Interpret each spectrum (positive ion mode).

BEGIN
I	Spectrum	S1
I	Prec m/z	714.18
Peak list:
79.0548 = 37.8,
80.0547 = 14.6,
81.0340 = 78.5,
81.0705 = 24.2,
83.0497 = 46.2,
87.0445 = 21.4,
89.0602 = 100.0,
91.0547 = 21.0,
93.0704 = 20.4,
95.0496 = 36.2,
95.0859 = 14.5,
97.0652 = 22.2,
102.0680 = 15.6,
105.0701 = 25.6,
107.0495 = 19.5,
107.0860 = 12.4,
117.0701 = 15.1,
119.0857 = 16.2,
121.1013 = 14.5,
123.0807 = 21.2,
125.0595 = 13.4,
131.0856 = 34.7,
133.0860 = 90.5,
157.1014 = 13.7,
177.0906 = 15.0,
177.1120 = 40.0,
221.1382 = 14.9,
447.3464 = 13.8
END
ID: Low-mass fragments fit 157.1014 C12H13+, 131.0856 C10H11+, 123.0807 C8H11O+, 121.1013 C9H13+, 119.0857 C9H11+, 117.0701 C9H9+, 107.0860 C8H11+, 107.0495 C7H7O+, 105.0701 C8H9+, 97.0652 C6H9O+, 95.0859 C7H11+, 95.0496 C6H7O+, 93.0704 C7H9+, 91.0547 C7H7+, 89.0602 C4H9O2+, 87.0445 C4H7O2+, 83.0497 C5H7O+, 81.0705 C6H9+, 81.0340 C5H5O+, 79.0548 C6H7+. Commonly read as 91.0547 (benzyl or tropylium), 89.0602 (polyethylene glycol unit), though other structures fit. Elutes at 4.2 min.

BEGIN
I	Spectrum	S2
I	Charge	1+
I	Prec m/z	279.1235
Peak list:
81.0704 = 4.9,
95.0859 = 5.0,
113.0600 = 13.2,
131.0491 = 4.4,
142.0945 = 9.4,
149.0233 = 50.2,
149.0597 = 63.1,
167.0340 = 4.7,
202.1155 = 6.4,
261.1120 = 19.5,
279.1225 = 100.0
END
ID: Low-mass fragments fit 113.0600 C6H9O2+, 95.0859 C7H11+, 81.0704 C6H9+. Elutes at 4.3 min.

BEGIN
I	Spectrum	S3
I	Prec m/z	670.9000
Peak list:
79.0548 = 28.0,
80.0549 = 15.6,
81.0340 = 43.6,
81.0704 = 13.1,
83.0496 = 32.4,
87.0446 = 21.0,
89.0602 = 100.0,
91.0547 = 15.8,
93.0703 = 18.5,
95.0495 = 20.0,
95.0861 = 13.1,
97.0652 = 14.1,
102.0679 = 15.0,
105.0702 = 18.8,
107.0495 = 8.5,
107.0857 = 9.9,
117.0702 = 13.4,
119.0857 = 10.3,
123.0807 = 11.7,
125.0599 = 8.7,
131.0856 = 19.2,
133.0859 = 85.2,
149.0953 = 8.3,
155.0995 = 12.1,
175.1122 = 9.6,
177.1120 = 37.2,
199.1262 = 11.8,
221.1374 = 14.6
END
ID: Low-mass fragments fit 131.0856 C10H11+, 125.0599 C7H9O2+, 123.0807 C8H11O+, 119.0857 C9H11+, 117.0702 C9H9+, 107.0857 C8H11+, 107.0495 C7H7O+, 105.0702 C8H9+, 97.0652 C6H9O+, 95.0861 C7H11+, 95.0495 C6H7O+, 93.0703 C7H9+, 91.0547 C7H7+, 89.0602 C4H9O2+, 87.0446 C4H7O2+, 83.0496 C5H7O+, 81.0704 C6H9+, 81.0340 C5H5O+, 79.0548 C6H7+. Commonly read as 91.0547 (benzyl or tropylium), 89.0602 (polyethylene glycol unit), though other structures fit. Elutes at 4.2 min.

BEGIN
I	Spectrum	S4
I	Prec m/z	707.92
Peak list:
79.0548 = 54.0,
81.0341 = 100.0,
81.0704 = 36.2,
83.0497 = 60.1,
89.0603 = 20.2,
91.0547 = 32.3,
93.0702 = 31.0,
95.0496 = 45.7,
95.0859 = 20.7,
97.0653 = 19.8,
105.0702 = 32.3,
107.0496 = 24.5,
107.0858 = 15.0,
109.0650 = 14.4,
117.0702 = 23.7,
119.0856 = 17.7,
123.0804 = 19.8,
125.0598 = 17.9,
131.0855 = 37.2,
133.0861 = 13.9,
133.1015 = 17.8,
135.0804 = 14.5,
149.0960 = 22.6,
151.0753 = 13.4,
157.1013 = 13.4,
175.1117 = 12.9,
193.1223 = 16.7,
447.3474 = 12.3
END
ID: Low-mass fragments fit 157.1013 C12H13+, 131.0855 C10H11+, 119.0856 C9H11+, 117.0702 C9H9+, 109.0650 C7H9O+, 107.0858 C8H11+, 107.0496 C7H7O+, 105.0702 C8H9+, 97.0653 C6H9O+, 95.0859 C7H11+, 95.0496 C6H7O+, 93.0702 C7H9+, 91.0547 C7H7+, 89.0603 C4H9O2+, 83.0497 C5H7O+, 81.0704 C6H9+, 81.0341 C5H5O+, 79.0548 C6H7+. Commonly read as 91.0547 (benzyl or tropylium), 89.0603 (polyethylene glycol unit), though other structures fit. Elutes at 4.3 min.

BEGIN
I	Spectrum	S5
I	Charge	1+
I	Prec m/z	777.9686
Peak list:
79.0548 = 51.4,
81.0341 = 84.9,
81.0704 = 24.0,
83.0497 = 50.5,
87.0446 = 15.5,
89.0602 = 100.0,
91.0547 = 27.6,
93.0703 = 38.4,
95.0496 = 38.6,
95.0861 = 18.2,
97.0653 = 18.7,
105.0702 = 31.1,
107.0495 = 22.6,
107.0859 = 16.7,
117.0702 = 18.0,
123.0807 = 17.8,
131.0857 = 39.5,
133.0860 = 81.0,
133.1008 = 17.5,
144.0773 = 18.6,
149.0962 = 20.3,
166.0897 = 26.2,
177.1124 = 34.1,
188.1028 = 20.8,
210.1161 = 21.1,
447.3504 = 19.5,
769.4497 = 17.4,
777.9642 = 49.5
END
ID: Low-mass fragments fit 131.0857 C10H11+, 123.0807 C8H11O+, 117.0702 C9H9+, 107.0859 C8H11+, 107.0495 C7H7O+, 105.0702 C8H9+, 97.0653 C6H9O+, 95.0861 C7H11+, 95.0496 C6H7O+, 93.0703 C7H9+, 91.0547 C7H7+, 89.0602 C4H9O2+, 87.0446 C4H7O2+, 83.0497 C5H7O+, 81.0704 C6H9+, 81.0341 C5H5O+, 79.0548 C6H7+. Commonly read as 91.0547 (benzyl or tropylium), 89.0602 (polyethylene glycol unit), though other structures fit. Elutes at 4.3 min.

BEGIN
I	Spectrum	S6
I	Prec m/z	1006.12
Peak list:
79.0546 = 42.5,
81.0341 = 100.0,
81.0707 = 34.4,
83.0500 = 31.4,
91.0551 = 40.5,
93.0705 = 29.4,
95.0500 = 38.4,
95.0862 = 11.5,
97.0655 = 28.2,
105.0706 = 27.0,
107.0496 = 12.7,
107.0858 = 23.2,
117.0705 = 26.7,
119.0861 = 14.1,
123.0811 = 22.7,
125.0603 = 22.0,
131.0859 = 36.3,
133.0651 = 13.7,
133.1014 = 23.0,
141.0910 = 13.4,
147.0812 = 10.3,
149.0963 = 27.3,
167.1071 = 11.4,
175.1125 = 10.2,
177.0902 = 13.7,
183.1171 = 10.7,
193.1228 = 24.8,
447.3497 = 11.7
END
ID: Low-mass fragments fit 149.0963 C10H13O+, 131.0859 C10H11+, 125.0603 C7H9O2+, 123.0811 C8H11O+, 119.0861 C9H11+, 117.0705 C9H9+, 107.0858 C8H11+, 107.0496 C7H7O+, 105.0706 C8H9+, 97.0655 C6H9O+, 95.0862 C7H11+, 95.0500 C6H7O+, 93.0705 C7H9+, 91.0551 C7H7+, 83.0500 C5H7O+, 81.0707 C6H9+, 81.0341 C5H5O+, 79.0546 C6H7+. Commonly read as 91.0551 (benzyl or tropylium), though other structures fit. Elutes at 4.4 min.

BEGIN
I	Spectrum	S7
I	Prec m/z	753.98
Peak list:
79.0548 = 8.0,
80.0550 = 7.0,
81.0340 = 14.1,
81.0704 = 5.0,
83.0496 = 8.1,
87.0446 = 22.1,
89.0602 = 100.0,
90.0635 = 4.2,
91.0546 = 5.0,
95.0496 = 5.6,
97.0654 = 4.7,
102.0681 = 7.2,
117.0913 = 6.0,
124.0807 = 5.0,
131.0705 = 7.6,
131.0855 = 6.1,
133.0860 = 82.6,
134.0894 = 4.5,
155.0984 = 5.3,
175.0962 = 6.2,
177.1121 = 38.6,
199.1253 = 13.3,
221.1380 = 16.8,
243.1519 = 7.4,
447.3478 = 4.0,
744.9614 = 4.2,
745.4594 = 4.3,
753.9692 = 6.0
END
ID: Low-mass fragments fit 131.0855 C10H11+, 131.0705 C6H11O3+, 117.0913 C6H13O2+, 95.0496 C6H7O+, 89.0602 C4H9O2+, 87.0446 C4H7O2+, 83.0496 C5H7O+, 81.0340 C5H5O+, 79.0548 C6H7+. Commonly read as 89.0602 (polyethylene glycol unit), though other structures fit. Elutes at 4.2 min.

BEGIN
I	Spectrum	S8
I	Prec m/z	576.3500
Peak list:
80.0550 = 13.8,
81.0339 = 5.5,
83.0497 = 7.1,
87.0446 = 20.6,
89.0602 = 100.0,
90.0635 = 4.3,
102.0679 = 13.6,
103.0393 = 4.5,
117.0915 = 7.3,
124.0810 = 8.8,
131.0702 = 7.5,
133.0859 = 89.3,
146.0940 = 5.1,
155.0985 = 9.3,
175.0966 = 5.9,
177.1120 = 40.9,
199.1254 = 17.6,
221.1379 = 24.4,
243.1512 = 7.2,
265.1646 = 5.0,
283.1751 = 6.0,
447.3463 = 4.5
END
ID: Low-mass fragments fit 117.0915 C6H13O2+, 89.0602 C4H9O2+, 87.0446 C4H7O2+, 83.0497 C5H7O+, 81.0339 C5H5O+. Commonly read as 89.0602 (polyethylene glycol unit), though other structures fit. Elutes at 4.4 min.

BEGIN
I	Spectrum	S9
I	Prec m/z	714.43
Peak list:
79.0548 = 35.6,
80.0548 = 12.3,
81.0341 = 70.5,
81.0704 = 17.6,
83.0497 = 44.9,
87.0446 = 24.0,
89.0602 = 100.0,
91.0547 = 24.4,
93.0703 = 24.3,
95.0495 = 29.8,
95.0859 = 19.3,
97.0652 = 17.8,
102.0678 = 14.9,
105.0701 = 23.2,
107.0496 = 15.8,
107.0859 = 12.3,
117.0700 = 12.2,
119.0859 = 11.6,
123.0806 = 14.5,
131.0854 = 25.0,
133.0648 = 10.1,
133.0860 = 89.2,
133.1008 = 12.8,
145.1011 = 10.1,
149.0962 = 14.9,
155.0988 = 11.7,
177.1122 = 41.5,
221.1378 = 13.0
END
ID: Low-mass fragments fit 145.1011 C11H13+, 131.0854 C10H11+, 123.0806 C8H11O+, 119.0859 C9H11+, 117.0700 C9H9+, 107.0859 C8H11+, 107.0496 C7H7O+, 105.0701 C8H9+, 97.0652 C6H9O+, 95.0859 C7H11+, 95.0495 C6H7O+, 93.0703 C7H9+, 91.0547 C7H7+, 89.0602 C4H9O2+, 87.0446 C4H7O2+, 83.0497 C5H7O+, 81.0704 C6H9+, 81.0341 C5H5O+, 79.0548 C6H7+. Commonly read as 91.0547 (benzyl or tropylium), 89.0602 (polyethylene glycol unit), though other structures fit. Elutes at 4.2 min.

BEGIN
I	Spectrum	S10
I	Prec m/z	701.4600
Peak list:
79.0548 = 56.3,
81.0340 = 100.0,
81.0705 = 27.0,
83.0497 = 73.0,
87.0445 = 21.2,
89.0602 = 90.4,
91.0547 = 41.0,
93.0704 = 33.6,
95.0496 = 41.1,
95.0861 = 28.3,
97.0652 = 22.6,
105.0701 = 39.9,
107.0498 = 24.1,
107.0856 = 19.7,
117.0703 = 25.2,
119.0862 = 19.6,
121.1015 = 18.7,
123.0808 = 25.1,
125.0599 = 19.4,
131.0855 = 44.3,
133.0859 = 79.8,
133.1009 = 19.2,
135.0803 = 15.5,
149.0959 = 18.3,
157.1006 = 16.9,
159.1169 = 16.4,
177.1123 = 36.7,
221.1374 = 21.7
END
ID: Low-mass fragments fit 159.1169 C12H15+, 157.1006 C12H13+, 131.0855 C10H11+, 125.0599 C7H9O2+, 123.0808 C8H11O+, 121.1015 C9H13+, 119.0862 C9H11+, 117.0703 C9H9+, 107.0856 C8H11+, 107.0498 C7H7O+, 105.0701 C8H9+, 97.0652 C6H9O+, 95.0861 C7H11+, 95.0496 C6H7O+, 93.0704 C7H9+, 91.0547 C7H7+, 89.0602 C4H9O2+, 87.0445 C4H7O2+, 83.0497 C5H7O+, 81.0705 C6H9+, 81.0340 C5H5O+, 79.0548 C6H7+. Commonly read as 91.0547 (benzyl or tropylium), 89.0602 (polyethylene glycol unit), though other structures fit. Elutes at 4.4 min.

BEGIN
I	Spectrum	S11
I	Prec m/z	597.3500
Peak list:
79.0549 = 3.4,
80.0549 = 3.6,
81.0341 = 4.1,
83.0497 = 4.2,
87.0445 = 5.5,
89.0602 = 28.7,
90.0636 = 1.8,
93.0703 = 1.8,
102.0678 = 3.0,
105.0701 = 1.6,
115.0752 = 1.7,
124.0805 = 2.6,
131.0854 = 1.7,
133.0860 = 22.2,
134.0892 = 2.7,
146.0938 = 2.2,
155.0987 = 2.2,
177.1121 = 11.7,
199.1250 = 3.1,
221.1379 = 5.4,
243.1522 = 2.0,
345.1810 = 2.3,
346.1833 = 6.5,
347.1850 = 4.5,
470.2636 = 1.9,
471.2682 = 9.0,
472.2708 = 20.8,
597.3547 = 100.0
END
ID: Low-mass fragments fit 131.0854 C10H11+, 105.0701 C8H9+, 93.0703 C7H9+, 89.0602 C4H9O2+, 87.0445 C4H7O2+, 83.0497 C5H7O+, 81.0341 C5H5O+, 79.0549 C6H7+. Commonly read as 89.0602 (polyethylene glycol unit), though other structures fit. Elutes at 4.4 min.

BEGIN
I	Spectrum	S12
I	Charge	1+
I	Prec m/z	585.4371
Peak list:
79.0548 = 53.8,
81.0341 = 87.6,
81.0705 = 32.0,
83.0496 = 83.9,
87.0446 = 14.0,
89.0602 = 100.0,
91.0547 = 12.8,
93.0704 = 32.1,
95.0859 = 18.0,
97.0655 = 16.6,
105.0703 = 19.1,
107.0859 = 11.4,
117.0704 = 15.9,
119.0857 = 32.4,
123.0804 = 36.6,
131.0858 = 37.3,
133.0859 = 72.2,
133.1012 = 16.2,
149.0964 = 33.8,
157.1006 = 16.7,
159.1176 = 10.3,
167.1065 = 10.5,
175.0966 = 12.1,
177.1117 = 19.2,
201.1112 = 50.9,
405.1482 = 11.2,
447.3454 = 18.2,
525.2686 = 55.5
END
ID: Low-mass fragments fit 159.1176 C12H15+, 157.1006 C12H13+, 149.0964 C10H13O+, 131.0858 C10H11+, 119.0857 C9H11+, 117.0704 C9H9+, 107.0859 C8H11+, 105.0703 C8H9+, 97.0655 C6H9O+, 95.0859 C7H11+, 93.0704 C7H9+, 91.0547 C7H7+, 89.0602 C4H9O2+, 87.0446 C4H7O2+, 83.0496 C5H7O+, 81.0705 C6H9+, 81.0341 C5H5O+, 79.0548 C6H7+. Commonly read as 89.0602 (polyethylene glycol unit), though other structures fit. Elutes at 4.2 min.

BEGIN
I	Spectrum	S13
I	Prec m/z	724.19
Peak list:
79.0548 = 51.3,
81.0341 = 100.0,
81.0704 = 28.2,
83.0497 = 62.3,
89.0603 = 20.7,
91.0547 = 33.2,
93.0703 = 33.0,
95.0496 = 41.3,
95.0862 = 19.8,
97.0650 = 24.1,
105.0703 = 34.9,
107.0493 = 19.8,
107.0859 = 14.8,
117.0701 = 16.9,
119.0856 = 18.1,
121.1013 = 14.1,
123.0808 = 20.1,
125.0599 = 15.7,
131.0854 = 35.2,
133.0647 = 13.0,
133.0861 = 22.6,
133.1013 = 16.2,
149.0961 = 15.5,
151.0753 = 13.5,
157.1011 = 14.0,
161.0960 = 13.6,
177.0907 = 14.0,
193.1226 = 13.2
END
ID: Low-mass fragments fit 157.1011 C12H13+, 131.0854 C10H11+, 125.0599 C7H9O2+, 123.0808 C8H11O+, 121.1013 C9H13+, 119.0856 C9H11+, 117.0701 C9H9+, 107.0859 C8H11+, 107.0493 C7H7O+, 105.0703 C8H9+, 97.0650 C6H9O+, 95.0862 C7H11+, 95.0496 C6H7O+, 93.0703 C7H9+, 91.0547 C7H7+, 89.0603 C4H9O2+, 83.0497 C5H7O+, 81.0704 C6H9+, 81.0341 C5H5O+, 79.0548 C6H7+. Commonly read as 91.0547 (benzyl or tropylium), 89.0603 (polyethylene glycol unit), though other structures fit. Elutes at 4.4 min.

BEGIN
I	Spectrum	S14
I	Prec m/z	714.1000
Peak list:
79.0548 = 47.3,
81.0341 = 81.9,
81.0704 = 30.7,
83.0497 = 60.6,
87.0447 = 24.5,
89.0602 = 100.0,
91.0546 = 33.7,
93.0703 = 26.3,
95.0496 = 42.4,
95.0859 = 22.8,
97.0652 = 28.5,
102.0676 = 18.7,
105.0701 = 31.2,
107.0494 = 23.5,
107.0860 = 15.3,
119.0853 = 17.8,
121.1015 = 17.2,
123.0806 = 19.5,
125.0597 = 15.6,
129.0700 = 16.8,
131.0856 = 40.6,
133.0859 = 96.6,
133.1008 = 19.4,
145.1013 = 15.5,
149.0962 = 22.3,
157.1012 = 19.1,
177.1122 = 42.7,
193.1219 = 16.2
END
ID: Low-mass fragments fit 157.1012 C12H13+, 145.1013 C11H13+, 131.0856 C10H11+, 129.0700 C10H9+, 123.0806 C8H11O+, 121.1015 C9H13+, 119.0853 C9H11+, 107.0860 C8H11+, 107.0494 C7H7O+, 105.0701 C8H9+, 97.0652 C6H9O+, 95.0859 C7H11+, 95.0496 C6H7O+, 93.0703 C7H9+, 91.0546 C7H7+, 89.0602 C4H9O2+, 87.0447 C4H7O2+, 83.0497 C5H7O+, 81.0704 C6H9+, 81.0341 C5H5O+, 79.0548 C6H7+. Commonly read as 91.0546 (benzyl or tropylium), 89.0602 (polyethylene glycol unit), though other structures fit. Elutes at 4.2 min.

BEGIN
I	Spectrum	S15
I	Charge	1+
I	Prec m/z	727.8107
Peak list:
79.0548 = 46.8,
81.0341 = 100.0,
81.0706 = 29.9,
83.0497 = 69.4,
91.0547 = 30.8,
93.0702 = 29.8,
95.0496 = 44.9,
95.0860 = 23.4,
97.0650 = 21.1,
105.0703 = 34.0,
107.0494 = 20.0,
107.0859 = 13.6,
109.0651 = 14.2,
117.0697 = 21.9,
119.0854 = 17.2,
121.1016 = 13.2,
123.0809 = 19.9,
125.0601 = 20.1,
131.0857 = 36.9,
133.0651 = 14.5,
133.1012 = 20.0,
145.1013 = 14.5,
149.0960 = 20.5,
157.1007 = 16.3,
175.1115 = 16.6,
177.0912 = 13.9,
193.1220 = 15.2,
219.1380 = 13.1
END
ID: Low-mass fragments fit 157.1007 C12H13+, 145.1013 C11H13+, 131.0857 C10H11+, 125.0601 C7H9O2+, 123.0809 C8H11O+, 121.1016 C9H13+, 119.0854 C9H11+, 117.0697 C9H9+, 109.0651 C7H9O+, 107.0859 C8H11+, 107.0494 C7H7O+, 105.0703 C8H9+, 97.0650 C6H9O+, 95.0860 C7H11+, 95.0496 C6H7O+, 93.0702 C7H9+, 91.0547 C7H7+, 83.0497 C5H7O+, 81.0706 C6H9+, 81.0341 C5H5O+, 79.0548 C6H7+. Commonly read as 91.0547 (benzyl or tropylium), though other structures fit. Elutes at 4.4 min.

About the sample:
Sample origin: Homo sapiens
Mass spectrometer: Q Exactive
Material: feces
Method: Q Exactive
Title: AMG SeedGrant
